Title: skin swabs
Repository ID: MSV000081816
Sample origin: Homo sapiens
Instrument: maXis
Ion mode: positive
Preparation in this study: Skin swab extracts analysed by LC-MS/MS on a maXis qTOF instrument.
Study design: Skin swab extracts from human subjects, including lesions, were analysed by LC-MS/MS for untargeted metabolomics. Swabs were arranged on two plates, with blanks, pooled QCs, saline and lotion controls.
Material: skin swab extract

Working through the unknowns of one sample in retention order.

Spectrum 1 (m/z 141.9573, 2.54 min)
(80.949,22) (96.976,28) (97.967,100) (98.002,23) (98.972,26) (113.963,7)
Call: Reads as inorganic or metal-containing ion.

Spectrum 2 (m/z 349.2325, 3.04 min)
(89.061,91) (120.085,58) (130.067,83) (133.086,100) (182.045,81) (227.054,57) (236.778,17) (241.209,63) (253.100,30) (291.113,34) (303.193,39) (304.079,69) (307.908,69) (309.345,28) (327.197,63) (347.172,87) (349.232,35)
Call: Neutral losses: C2H6O to 303.193. Low-mass fragments fit 89.061 C4H9O2+. Often a marker: 89.061 (polyethylene glycol unit); isomers are possible. No confident formula. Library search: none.

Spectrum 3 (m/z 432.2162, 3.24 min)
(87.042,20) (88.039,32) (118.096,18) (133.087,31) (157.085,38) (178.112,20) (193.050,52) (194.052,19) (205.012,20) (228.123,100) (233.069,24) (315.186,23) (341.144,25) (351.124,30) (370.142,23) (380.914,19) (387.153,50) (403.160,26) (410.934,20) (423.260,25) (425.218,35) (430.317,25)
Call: Low-mass fragments fit 118.096 C4H12N3O+, 88.039 C3H6NO2+. No confident formula. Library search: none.
